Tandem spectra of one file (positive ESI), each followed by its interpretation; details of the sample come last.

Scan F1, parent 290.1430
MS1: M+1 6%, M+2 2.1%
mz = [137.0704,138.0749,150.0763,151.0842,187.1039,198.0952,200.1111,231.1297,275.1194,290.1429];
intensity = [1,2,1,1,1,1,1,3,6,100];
Formula: undetermined. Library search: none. Eluted at 10.4 min.

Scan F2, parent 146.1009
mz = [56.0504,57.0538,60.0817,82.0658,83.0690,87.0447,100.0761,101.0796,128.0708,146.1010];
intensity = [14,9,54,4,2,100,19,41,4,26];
Mass differences fit CH3NO to 101.0796. Fragments with one fitting formula: 60.0817 C3H10N+, 56.0504 C3H6N+. Formula: undetermined. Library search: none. The spectrum may be mixed. Eluted at 10.4 min.

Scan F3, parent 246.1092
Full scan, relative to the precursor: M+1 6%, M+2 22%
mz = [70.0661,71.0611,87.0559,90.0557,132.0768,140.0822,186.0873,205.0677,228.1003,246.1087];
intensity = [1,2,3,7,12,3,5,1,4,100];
Tentative composition C9H16N3O5+. Eluted at 10.5 min.
Ranked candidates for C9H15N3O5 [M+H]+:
  CN(CC(=O)O)C(=N)NCCCC(=O)C(=O)O (in silico), p=0.18
  something else, p=0.82
Assigned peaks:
  246.1087 = precursor
  186.0873 = C7H12N3O3+ loss of C2H4O2
  140.0822 = C6H10N3O+
  132.0768 = C4H10N3O2+
  90.0557 = C3H8NO2+
  87.0559 = C3H7N2O+
  71.0611 = C3H7N2+
  70.0661 = C4H8N+

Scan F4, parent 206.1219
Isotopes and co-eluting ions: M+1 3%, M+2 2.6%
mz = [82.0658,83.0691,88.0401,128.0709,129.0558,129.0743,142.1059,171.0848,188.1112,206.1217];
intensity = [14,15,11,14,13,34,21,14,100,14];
Composition C8H17N2O4+; not identified further. The selected precursor is its M+1 isotope peak. Eluted at 10.6 min.

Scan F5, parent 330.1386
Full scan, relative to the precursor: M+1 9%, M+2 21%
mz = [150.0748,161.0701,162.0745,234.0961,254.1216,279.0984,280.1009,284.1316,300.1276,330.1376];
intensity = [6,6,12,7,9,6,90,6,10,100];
Composition C14H21N2O7+; not identified further. The selected precursor is its M+1 isotope peak. Eluted at 10.7 min.

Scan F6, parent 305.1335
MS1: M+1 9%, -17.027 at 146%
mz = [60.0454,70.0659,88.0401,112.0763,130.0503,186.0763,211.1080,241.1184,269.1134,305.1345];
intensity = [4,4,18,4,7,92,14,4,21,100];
C12H21N2O7+; most likely C12H20N2O7 as [M+H]+. No structure assigned. Class: Carboxylic acids and derivatives. Eluted at 11.1 min.
Assigned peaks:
  305.1345 = precursor
  269.1134 = C12H17N2O5+ loss of 2 H2O
  241.1184 = C11H17N2O4+ loss of CH2O2 + H2O
  211.1080 = C10H15N2O3+ loss of C2H6O4
  186.0763 = C8H12NO4+
  130.0503 = C5H8NO3+
  112.0763 = C6H10NO+
  88.0401 = C3H6NO2+
  70.0659 = C4H8N+
  60.0454 = C2H6NO+

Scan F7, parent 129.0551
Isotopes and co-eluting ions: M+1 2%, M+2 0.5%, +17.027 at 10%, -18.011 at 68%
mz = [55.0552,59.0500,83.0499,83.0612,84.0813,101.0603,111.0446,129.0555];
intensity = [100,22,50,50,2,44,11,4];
C6H9O3+; most likely C6H8O3 as [M+H]+. No structure assigned. Class: Lactones. Eluted at 11.3 min.
Ranked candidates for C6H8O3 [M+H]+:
  Oxepane-2,7-dione, O=C1CCCCC(=O)O1, p=0.14
  something else, p=0.86
Assigned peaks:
  129.0555 = precursor
  111.0446 = C6H7O2+ loss of H2O
  101.0603 = C5H9O2+ loss of CO
  83.0499 = C5H7O+ loss of CH2O2
  59.0500 = C3H7O+ loss of C3H2O2
  55.0552 = C4H7+ loss of C2H2O3

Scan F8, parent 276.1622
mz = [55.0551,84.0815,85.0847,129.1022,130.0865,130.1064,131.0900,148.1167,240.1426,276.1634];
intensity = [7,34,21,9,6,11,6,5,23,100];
Tentative composition C12H23N2O5+. The selected precursor is its M+1 isotope peak. The spectrum may be mixed. Eluted at 11.9 min.

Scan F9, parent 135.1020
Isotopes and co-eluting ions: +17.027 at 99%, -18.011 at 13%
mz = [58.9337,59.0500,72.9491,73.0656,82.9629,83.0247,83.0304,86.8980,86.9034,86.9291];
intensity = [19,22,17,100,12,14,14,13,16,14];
C6H15O3+; most likely C6H14O3 as [M+H]+. No structure assigned. Some main peaks are unassigned, so the spectrum may be mixed. Eluted at 12.4 min.

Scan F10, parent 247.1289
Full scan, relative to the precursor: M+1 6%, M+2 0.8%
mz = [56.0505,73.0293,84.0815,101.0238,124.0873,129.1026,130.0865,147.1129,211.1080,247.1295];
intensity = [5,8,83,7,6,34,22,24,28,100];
Likely 6-amino-2-(3-carboxypropanoylamino)hexanoic acid, NCCCCC(NC(=O)CCC(=O)O)C(=O)O (C10H18N2O5, [M+H]+). Class: Carboxylic acids and derivatives. Eluted at 12.4 min.
Ranked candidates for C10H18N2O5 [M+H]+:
  6-amino-2-(3-carboxypropanoylamino)hexanoic acid, NCCCCC(NC(=O)CCC(=O)O)C(=O)O, p=0.70
  something else, p=0.30
Assigned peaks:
  247.1295 = precursor
  211.1080 = C10H15N2O3+ loss of 2 H2O
  147.1129 = C6H15N2O2+
  130.0865 = C6H12NO2+
  129.1026 = C6H13N2O+
  101.0238 = C4H5O3+
  84.0815 = C5H10N+
  73.0293 = C3H5O2+
  56.0505 = C3H6N+

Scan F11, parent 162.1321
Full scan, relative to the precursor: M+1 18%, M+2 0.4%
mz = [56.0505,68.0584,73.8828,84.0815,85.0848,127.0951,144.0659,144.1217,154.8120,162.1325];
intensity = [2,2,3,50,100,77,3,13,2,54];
Composition C7H17N2O2+; not identified further. The selected precursor is its M+1 isotope peak. Eluted at 13.2 min.

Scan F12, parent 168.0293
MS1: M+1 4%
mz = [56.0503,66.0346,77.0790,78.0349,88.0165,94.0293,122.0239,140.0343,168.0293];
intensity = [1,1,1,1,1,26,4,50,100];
Tentatively 2,6-Pyridinedicarboxylic acid, O=C(O)c1cccc(C(=O)O)n1 or a related isomer (C7H5NO4, [M+H]+). Class: Pyridines and derivatives. Eluted at 13.6 min.
Ranked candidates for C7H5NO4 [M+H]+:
  2,6-Pyridinedicarboxylic acid, O=C(O)c1cccc(C(=O)O)n1, p=0.25
  6-formyl-5-hydroxypyridine-2-carboxylic acid, O=Cc1nc(C(=O)O)ccc1O, p=0.05
  6-formyl-4-oxo-1H-pyridine-2-carboxylic acid, O=Cc1cc(=O)cc(C(=O)O)[nH]1, p=0.03
  something else, p=0.67
Assigned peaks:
  168.0293 = precursor
  140.0343 = C6H6NO3+ loss of CO
  122.0239 = C6H4NO2+ loss of CH2O2
  94.0293 = C5H4NO+ loss of C2H2O3

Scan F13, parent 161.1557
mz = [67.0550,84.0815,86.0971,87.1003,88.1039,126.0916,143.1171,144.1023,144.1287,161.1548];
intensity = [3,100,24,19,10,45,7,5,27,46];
Likely C3:0 Cadaverine, CCC(=O)NCCCCCN (C8H18N2O, [M+H]+). The selected precursor is its M+2 isotope peak. The spectrum may be mixed. Eluted at 13.7 min.

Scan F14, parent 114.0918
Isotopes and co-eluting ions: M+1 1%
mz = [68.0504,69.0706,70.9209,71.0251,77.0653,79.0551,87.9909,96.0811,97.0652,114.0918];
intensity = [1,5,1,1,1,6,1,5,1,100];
C6H12NO+; most likely C6H11NO as [M+H]+. No structure assigned. Eluted at 14.1 min.
Ranked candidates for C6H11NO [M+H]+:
  Caprolactam, OC1=NCCCCC1, p=0.34
  something else, p=0.66
Assigned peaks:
  114.0918 = precursor
  97.0652 = C6H9O+ loss of NH3
  96.0811 = C6H10N+ loss of H2O
  79.0551 = C6H7+ loss of H2O + NH3
  69.0706 = C5H9+ loss of CH3NO
  68.0504 = C4H6N+ loss of C2H6O

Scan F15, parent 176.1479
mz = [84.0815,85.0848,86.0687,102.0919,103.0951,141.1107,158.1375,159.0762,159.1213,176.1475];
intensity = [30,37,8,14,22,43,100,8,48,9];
Mass differences fit NH3 to 159.1213, H2O to 158.1375, H2O + NH3 to 141.1107, C3H9NO2 to 85.0848. Formula: undetermined. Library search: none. Eluted at 14.8 min.

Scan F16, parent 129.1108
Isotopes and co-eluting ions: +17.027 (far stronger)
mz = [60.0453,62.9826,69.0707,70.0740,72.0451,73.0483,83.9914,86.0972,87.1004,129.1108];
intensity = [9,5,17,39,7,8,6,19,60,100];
Mass differences fit C2H2O to 87.1004, C4H8 to 73.0483. Formula: undetermined. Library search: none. Eluted at 15.2 min.

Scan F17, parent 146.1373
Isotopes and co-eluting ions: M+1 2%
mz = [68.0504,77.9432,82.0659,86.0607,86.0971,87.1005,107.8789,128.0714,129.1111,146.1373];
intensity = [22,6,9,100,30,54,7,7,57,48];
Mass differences fit NH3 to 129.1111. Formula: undetermined. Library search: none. Eluted at 15.9 min.

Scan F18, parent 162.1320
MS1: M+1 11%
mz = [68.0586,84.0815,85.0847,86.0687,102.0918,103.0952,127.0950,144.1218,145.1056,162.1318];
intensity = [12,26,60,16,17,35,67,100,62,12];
Composition C7H17N2O2+; not identified further. The selected precursor is its M+1 isotope peak. Eluted at 15.9 min.

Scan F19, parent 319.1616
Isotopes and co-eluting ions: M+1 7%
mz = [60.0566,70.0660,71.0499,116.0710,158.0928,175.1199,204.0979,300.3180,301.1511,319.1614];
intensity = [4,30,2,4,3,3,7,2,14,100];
C12H23N4O6+; most likely C12H22N4O6 as [M+H]+. No structure assigned. Class: Carboxylic acids and derivatives. Eluted at 18.1 min.
Ranked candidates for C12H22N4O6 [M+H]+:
  Imidazolone A, NC(CCCN=C1NC(=O)C(CC(O)C(O)CO)N1)C(=O)O, p=0.12
  NC1=NC(CC(O)C(O)CO)C(=O)N1CCCC(N)C(=O)O, p=0.10
  NC(CCCN=C1NC(C(=O)O)CC(C(O)CO)N1)C(=O)O (in silico), p=0.03
  NC(CCCN=C1NCC(C(=O)C(O)C(O)CO)N1)C(=O)O (in silico), p=0.03
  something else, p=0.72
Assigned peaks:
  319.1614 = precursor
  301.1511 = C12H21N4O5+ loss of H2O
  204.0979 = C7H14N3O4+
  175.1199 = C6H15N4O2+
  158.0928 = C6H12N3O2+
  116.0710 = C5H10NO2+
  71.0499 = C4H7O+
  70.0660 = C4H8N+

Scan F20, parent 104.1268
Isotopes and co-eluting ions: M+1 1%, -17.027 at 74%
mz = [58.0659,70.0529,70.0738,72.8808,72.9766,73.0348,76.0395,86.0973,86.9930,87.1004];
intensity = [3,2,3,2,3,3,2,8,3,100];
Mass differences fit NH3 to 87.1004. Formula: undetermined. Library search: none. Eluted at 22.0 min.

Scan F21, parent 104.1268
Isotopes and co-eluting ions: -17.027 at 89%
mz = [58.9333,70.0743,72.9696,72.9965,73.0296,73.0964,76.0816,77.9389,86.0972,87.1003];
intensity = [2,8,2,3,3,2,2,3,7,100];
Mass differences fit NH3 to 87.1003. Formula: undetermined. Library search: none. Eluted at 23.3 min.

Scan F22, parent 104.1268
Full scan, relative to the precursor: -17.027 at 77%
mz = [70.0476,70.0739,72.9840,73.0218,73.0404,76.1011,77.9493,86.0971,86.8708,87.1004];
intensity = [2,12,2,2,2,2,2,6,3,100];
Mass differences fit NH3 to 87.1004. Formula: undetermined. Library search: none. Eluted at 24.6 min.

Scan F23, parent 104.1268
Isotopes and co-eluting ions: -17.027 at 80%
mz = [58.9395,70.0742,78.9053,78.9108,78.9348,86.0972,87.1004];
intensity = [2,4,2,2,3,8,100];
Mass differences fit NH3 to 87.1004. Formula: undetermined. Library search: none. Eluted at 25.9 min.

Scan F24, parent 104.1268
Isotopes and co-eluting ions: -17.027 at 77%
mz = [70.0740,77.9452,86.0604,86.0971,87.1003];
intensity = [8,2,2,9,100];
Mass differences fit NH3 to 87.1003. Formula: undetermined. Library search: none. Eluted at 27.2 min.

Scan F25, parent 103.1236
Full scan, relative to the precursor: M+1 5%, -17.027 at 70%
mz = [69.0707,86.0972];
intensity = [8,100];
Tentatively Cadaverine, NCCCCCN or a related isomer (C5H14N2, [M+H]+). Class: Organonitrogen compounds. Eluted at 29.3 min.
Ranked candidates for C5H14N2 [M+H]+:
  Cadaverine, NCCCCCN, p=0.45
  something else, p=0.55
Assigned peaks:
  86.0972 = C5H12N+ loss of NH3

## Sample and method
Sample origin: Homo sapiens
Acquired on: Thermo Q Exactive HF hybrid Orbitrap
Study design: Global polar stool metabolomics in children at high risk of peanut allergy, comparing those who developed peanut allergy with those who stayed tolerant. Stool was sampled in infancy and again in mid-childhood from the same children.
Sample: material: feces; clinical group: not peanut allergic (tolerant); allergic infant: Tolerant 8 yrs; chromatography: HILIC; SeQuant ZIC-pHILIC (150 x 2.1 mm,5um)
Title: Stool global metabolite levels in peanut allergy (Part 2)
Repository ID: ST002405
